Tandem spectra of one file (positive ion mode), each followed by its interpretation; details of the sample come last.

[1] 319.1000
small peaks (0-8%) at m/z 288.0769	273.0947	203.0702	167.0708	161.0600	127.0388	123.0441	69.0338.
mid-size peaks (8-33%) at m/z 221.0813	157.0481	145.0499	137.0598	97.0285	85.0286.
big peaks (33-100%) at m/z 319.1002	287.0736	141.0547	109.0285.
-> Losses from the precursor: CH4O to 287.0736. Ranked ion formulas (unconfirmed): C17H19O4S+ 0.71; C11H20NaO9+ 0.29. Under C17H19O4S+: peaks explained: 287.0736 C16H15O3S+, 273.0947 C16H17O2S+, 221.0813 C12H13O4+, 203.0702 C12H11O3+, 167.0708 C9H11O3+, 161.0600 C10H9O2+, 145.0499 C6H9O4+, 141.0547 C7H9O3+, 137.0598 C8H9O2+, 127.0388 C6H7O3+, 123.0441 C7H7O2+, 109.0285 C6H5O2+, 97.0285 C5H5O2+, 85.0286 C4H5O2+, 69.0338 C4H5O+. Retention 0.5 min.

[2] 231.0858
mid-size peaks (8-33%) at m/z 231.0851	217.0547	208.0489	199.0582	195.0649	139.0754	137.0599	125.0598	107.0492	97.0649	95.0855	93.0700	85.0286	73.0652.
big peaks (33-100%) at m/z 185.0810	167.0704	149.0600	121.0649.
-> Best ion formula, uncertain: C10H15O6+. This spectrum alone may not be enough to confirm it. Retention 0.5 min.
Fragment ions: 73.0652: C4H9O+; 85.0286: C4H5O2+; 93.0700: C7H9+; 95.0855: C7H11+; 97.0649: C6H9O+; 107.0492: C7H7O+; 121.0649: C8H9O+; 125.0598: C7H9O2+; 137.0599: C8H9O2+ (loss of C2H6O4); 139.0754: C8H11O2+ (loss of C2H4O4); 149.0600: C9H9O2+ (loss of CH6O4); 167.0704: C9H11O3+ (loss of CH2O2 + H2O); 185.0810: C9H13O4+ (loss of CH2O2); 195.0649: C10H11O4+ (loss of 2 H2O); 231.0851: C10H15O6+ precursor

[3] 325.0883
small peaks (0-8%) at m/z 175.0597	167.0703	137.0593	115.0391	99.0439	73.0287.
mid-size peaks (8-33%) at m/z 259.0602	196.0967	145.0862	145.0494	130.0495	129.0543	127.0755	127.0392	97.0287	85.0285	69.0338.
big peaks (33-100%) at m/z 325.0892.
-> Small ions: 145.0862 C7H13O3+, 130.0495 C5H8NO3+, 127.0392 C6H7O3+, 115.0391 C5H7O3+, 97.0287 C5H5O2+, 85.0285 C4H5O2+, 73.0287 C3H5O2+, 69.0338 C4H5O+. Ranked ion formulas (unconfirmed): C10H17N2O10+ 0.43; C11H21N2O5S2+ 0.14. Retention 0.5 min.

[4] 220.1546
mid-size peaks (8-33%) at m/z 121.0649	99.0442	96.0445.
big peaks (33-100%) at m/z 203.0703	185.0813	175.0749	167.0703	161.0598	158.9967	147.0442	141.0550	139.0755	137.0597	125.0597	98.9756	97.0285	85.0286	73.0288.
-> Best ion formula, uncertain: C10H22NO4+. Retention 0.5 min.

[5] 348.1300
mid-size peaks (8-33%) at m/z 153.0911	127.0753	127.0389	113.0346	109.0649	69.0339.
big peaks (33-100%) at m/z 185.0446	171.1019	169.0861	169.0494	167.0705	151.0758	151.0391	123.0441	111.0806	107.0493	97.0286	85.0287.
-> Best ion formula, uncertain: C14H22NO9+. Retention 0.5 min.
Fragment ions: 69.0339: C4H5O+; 85.0287: C4H5O2+; 97.0286: C5H5O2+; 107.0493: C7H7O+; 109.0649: C7H9O+; 111.0806: C7H11O+; 123.0441: C7H7O2+; 127.0389: C6H7O3+; 127.0753: C7H11O2+; 151.0391: C8H7O3+; 151.0758: C9H11O2+; 153.0911: C9H13O2+; 167.0705: C9H11O3+; 169.0494: C8H9O4+; 169.0861: C9H13O3+; 171.1019: C9H15O3+; 185.0446: C8H9O5+

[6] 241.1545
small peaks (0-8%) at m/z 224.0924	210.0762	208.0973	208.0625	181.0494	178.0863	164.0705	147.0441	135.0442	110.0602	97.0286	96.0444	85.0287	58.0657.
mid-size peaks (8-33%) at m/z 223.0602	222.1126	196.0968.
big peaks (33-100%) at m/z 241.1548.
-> Best ion formula, uncertain: C12H21N2O3+. Retention 0.5 min.

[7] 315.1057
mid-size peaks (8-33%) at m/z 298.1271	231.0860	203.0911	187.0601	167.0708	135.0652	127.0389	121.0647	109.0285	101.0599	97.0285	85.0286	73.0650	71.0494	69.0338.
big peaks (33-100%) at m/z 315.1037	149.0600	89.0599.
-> Small ions: 101.0599 C5H9O2+, 89.0599 C4H9O2+, 85.0286 C4H5O2+, 73.0650 C4H9O+, 71.0494 C4H7O+, 69.0338 C4H5O+. Ranked ion formulas (unconfirmed): C14H19O8+ 0.33. Retention 0.5 min.

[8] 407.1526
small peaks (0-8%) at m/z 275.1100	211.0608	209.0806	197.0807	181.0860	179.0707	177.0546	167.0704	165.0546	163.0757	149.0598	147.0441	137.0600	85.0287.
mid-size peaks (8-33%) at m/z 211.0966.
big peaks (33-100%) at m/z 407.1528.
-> Ion C15H28NaO11+, likely [M+Na]+ of C15H28O11; structure open. This ion alone may not settle the call. Retention 0.5 min.
Fragment ions: 85.0287: C4H5O2+; 137.0600: C8H9O2+; 147.0441: C9H7O2+; 149.0598: C9H9O2+; 163.0757: C10H11O2+; 165.0546: C9H9O3+; 167.0704: C9H11O3+; 177.0546: C10H9O3+; 179.0707: C10H11O3+; 181.0860: C10H13O3+; 197.0807: C10H13O4+; 209.0806: C11H13O4+; 211.0608: C10H11O5+; 211.0966: C11H15O4+; 275.1100: C10H20NaO7+; 407.1528: C15H28NaO11+ precursor

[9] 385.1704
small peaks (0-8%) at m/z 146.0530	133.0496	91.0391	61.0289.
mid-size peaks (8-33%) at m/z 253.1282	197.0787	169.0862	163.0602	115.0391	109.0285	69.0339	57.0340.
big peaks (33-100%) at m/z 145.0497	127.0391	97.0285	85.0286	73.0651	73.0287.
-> Best ion formula, uncertain: C15H29O11+. Retention 0.5 min.
Fragment ions: 57.0340: C3H5O+; 61.0289: C2H5O2+; 69.0339: C4H5O+; 73.0287: C3H5O2+; 73.0651: C4H9O+; 85.0286: C4H5O2+; 91.0391: C3H7O3+; 97.0285: C5H5O2+; 109.0285: C6H5O2+; 115.0391: C5H7O3+; 127.0391: C6H7O3+; 133.0496: C5H9O4+; 145.0497: C6H9O4+; 163.0602: C6H11O5+; 169.0862: C9H13O3+; 253.1282: C10H21O7+

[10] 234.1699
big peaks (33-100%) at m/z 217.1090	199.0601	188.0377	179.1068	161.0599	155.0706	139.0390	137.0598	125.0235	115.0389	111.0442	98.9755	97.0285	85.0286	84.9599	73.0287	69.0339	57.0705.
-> Best ion formula, uncertain: C11H24NO4+. Retention 0.5 min.

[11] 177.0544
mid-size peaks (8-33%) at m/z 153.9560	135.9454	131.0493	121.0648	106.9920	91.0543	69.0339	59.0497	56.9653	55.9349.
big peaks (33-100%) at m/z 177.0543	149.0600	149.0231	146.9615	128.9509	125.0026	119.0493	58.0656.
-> Composition C10H9O3+; not identified further. May be an in-source fragment. Retention 0.5 min.

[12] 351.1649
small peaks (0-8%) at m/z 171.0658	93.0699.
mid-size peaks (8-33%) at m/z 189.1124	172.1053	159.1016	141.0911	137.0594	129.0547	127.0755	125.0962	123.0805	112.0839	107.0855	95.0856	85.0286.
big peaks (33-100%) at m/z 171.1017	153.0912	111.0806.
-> Ion C15H27O9+, likely [M+H]+ of C15H26O9; structure open. Retention 0.5 min.
Fragment ions: 85.0286: C4H5O2+; 93.0699: C7H9+; 95.0856: C7H11+; 107.0855: C8H11+; 111.0806: C7H11O+; 123.0805: C8H11O+; 125.0962: C8H13O+; 127.0755: C7H11O2+; 129.0547: C6H9O3+; 137.0594: C8H9O2+; 141.0911: C8H13O2+; 153.0912: C9H13O2+; 159.1016: C8H15O3+; 171.0658: C8H11O4+; 171.1017: C9H15O3+; 189.1124: C9H17O4+

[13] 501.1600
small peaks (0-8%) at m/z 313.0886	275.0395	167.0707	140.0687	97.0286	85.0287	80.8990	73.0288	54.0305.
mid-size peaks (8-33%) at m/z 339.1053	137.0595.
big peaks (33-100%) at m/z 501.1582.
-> Best ion formula, uncertain: C20H30NaO13+. A better scan would help confirm this. Retention 0.5 min.
Fragment ions: 73.0288: C3H5O2+; 85.0287: C4H5O2+; 97.0286: C5H5O2+; 137.0595: C8H9O2+; 167.0707: C9H11O3+; 275.0395: C10H11O9+; 313.0886: C12H18NaO8+; 339.1053: C14H20NaO8+; 501.1582: C20H30NaO13+ precursor

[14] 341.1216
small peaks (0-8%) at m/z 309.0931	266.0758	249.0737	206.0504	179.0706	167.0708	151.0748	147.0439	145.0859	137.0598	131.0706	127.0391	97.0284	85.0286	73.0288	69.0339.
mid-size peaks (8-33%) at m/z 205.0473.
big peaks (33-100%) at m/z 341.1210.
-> Ion C14H22NaO8+, likely [M+Na]+ of C14H22O8; structure open. A better scan would help confirm this. Retention 0.5 min.
Fragment ions: 69.0339: C4H5O+; 73.0288: C3H5O2+; 85.0286: C4H5O2+; 97.0284: C5H5O2+; 127.0391: C6H7O3+; 131.0706: C6H11O3+; 137.0598: C8H9O2+; 145.0859: C7H13O3+; 147.0439: C9H7O2+; 151.0748: C9H11O2+; 167.0708: C9H11O3+; 179.0706: C10H11O3+; 205.0473: C9H10NaO4+; 249.0737: C11H14NaO5+ (loss of C3H8O3); 266.0758: C11H15NaO6+•; 309.0931: C13H18NaO7+ (loss of CH4O); 341.1210: C14H22NaO8+ precursor

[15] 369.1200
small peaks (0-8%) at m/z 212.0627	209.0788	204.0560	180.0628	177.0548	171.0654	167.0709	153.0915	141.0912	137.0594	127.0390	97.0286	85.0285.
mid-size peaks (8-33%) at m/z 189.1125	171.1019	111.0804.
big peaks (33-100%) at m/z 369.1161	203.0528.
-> Small ions: 85.0285 C4H5O2+. Ranked ion formulas (unconfirmed): C18H17N4O5+ 0.19. Retention 0.5 min.

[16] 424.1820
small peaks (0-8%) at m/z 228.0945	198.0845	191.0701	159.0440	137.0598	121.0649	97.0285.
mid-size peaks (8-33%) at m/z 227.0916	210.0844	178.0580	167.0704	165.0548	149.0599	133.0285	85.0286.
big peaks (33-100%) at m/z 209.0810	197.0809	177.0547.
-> Ion C17H30NO11+, likely [M+NH4]+ of C17H26O11; structure open. Retention 0.6 min.
Candidates for C17H26O11 [M+NH4]+, with the chance of each: COc1cc(C(O)C(O)CO)cc(OC)c1OC1OC(CO)C(O)C(O)C1O 0.10; something else 0.90
Fragment ions: 85.0286: C4H5O2+; 121.0649: C8H9O+; 133.0285: C8H5O2+; 137.0598: C8H9O2+; 149.0599: C9H9O2+; 159.0440: C10H7O2+; 165.0548: C9H9O3+; 167.0704: C9H11O3+; 177.0547: C10H9O3+; 191.0701: C11H11O3+; 197.0809: C10H13O4+; 209.0810: C11H13O4+; 227.0916: C11H15O5+

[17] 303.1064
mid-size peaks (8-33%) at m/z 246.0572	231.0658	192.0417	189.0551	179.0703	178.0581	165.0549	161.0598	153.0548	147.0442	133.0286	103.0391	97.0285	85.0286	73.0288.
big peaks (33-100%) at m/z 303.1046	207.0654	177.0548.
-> Ion C13H19O8+, likely [M+H]+ of C13H18O8; structure open. Retention 0.6 min.
Candidates for C13H18O8 [M+H]+, with the chance of each: Tachioside, COc1cc(OC2OC(CO)C(O)C(O)C2O)ccc1O 0.19; something else 0.81
Fragment ions: 73.0288: C3H5O2+; 85.0286: C4H5O2+; 97.0285: C5H5O2+; 103.0391: C4H7O3+; 133.0286: C8H5O2+; 147.0442: C9H7O2+; 153.0548: C8H9O3+; 161.0598: C10H9O2+; 165.0549: C9H9O3+; 177.0548: C10H9O3+; 179.0703: C10H11O3+; 189.0551: C11H9O3+; 192.0417: C10H8O4+•; 207.0654: C11H11O4+ (loss of C2H8O4); 231.0658: C13H11O4+ (loss of H8O4); 303.1046: C13H19O8+ precursor

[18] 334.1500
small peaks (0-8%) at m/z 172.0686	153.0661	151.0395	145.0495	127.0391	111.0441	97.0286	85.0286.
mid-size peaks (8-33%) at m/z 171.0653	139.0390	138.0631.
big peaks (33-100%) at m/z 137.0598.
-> [M+NH4]+ of C14H20O8; probably 2-Hydroxy-4-(2-hydroxyethyl)phenyl-beta-D-glucopyranoside, OCCc1ccc(OC2OC(CO)C(O)C(O)C2O)c(O)c1 or a near isomer. Retention 0.6 min.
Candidates for C14H20O8 [M+NH4]+, with the chance of each: 2-Hydroxy-4-(2-hydroxyethyl)phenyl-beta-D-glucopyranoside, OCCc1ccc(OC2OC(CO)C(O)C(O)C2O)c(O)c1 0.11; Hydroxytyrosol 1-O-glucoside, OCC1OC(OCCc2ccc(O)c(O)c2)C(O)C(O)C1O 0.08; Cimidahurinine, OCCc1ccc(O)c(OC2OC(CO)C(O)C(O)C2O)c1 0.05; something else 0.76
Fragment ions: 85.0286: C4H5O2+; 137.0598: C8H9O2+; 139.0390: C7H7O3+; 171.0653: C8H11O4+

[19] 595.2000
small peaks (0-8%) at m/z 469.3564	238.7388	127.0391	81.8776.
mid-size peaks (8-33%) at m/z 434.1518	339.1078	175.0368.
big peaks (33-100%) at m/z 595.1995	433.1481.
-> Best ion formula, uncertain: C26H36NaO14+. Retention 0.6 min.
Fragment ions: 127.0391: C6H7O3+; 175.0368: C8H8NaO3+; 339.1078: C16H19O8+; 433.1481: C20H26NaO9+; 595.1995: C26H36NaO14+ precursor

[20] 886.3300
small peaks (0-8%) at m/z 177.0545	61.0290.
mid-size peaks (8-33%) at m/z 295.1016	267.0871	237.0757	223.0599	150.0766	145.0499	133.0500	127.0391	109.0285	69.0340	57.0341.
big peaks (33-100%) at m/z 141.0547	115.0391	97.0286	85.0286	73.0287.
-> Small ions: 115.0391 C5H7O3+, 85.0286 C4H5O2+, 73.0287 C3H5O2+, 69.0340 C4H5O+, 57.0341 C3H5O+. Retention 0.6 min.

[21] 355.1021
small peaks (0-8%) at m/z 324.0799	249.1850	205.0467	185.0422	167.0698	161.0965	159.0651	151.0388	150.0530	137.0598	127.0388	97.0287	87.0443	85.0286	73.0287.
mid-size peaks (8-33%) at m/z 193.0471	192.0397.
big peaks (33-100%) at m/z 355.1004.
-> Best ion formula, uncertain: C16H19O9+. Retention 0.6 min.

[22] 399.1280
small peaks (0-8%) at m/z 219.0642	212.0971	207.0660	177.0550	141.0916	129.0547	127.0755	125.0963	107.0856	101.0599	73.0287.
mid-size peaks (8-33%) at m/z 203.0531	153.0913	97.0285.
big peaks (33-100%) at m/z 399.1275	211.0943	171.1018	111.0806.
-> Small ions: 141.0916 C8H13O2+, 107.0856 C8H11+, 73.0287 C3H5O2+. Ranked ion formulas (unconfirmed): C12H24N4O9P+ 0.17. Retention 0.6 min.

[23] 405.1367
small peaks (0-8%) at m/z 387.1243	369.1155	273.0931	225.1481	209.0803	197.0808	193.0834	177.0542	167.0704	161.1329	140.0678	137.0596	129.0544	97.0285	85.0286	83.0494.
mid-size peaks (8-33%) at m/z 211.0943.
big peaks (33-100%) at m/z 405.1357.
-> Losses from the precursor: 2 H2O to 369.1155, C5H8O4 to 273.0931. Ranked ion formulas (unconfirmed): C15H26NaO11+ 0.70. The first would be C15H26O11 as [M+Na]+. Under C15H26NaO11+: fragments: 387.1243 C15H24NaO10+, 273.0931 C10H18NaO7+, 225.1481 C13H21O3+, 211.0943 C9H16NaO4+, 209.0803 C11H13O4+, 197.0808 C10H13O4+, 193.0834 C9H14NaO3+, 177.0542 C10H9O3+, 167.0704 C9H11O3+, 161.1329 C12H17+, 137.0596 C8H9O2+, 129.0544 C6H9O3+, 97.0285 C5H5O2+, 85.0286 C4H5O2+, 83.0494 C5H7O+. Retention 0.6 min.

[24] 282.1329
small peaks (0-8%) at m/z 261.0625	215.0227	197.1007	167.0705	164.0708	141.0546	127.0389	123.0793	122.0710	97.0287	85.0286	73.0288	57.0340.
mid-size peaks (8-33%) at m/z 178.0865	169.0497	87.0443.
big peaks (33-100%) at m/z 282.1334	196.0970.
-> Ion C14H20NO5+, likely [M+H]+ of C14H19NO5; structure open. Retention 0.6 min.
Candidates for C14H19NO5 [M+H]+, with the chance of each: Sanfetrinem, COC1CCCC2C1=C(C(=O)O)N1C(=O)C(C(C)O)C21 0.52; COC1CCC2C(=C(C(=O)O)N3C(=O)C(C(C)O)C23)C1 0.08; something else 0.40
Fragment ions: 57.0340: C3H5O+; 73.0288: C3H5O2+; 85.0286: C4H5O2+; 87.0443: C4H7O2+; 97.0287: C5H5O2+; 127.0389: C6H7O3+; 141.0546: C7H9O3+; 164.0708: C9H10NO2+; 167.0705: C9H11O3+; 169.0497: C8H9O4+; 178.0865: C10H12NO2+; 196.0970: C10H14NO3+ (loss of C4H6O2); 282.1334: C14H20NO5+ precursor

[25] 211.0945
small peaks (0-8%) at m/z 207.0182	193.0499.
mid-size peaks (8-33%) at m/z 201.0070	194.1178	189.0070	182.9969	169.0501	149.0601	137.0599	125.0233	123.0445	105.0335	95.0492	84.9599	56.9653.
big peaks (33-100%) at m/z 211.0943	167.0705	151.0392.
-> Best ion formula, uncertain: C9H16NaO4+. This ion alone may not settle the call. Retention 0.6 min.

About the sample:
Acquired on: Q Exactive
Run type: medium control
Material: bedding
Data set: ONR RatStudy
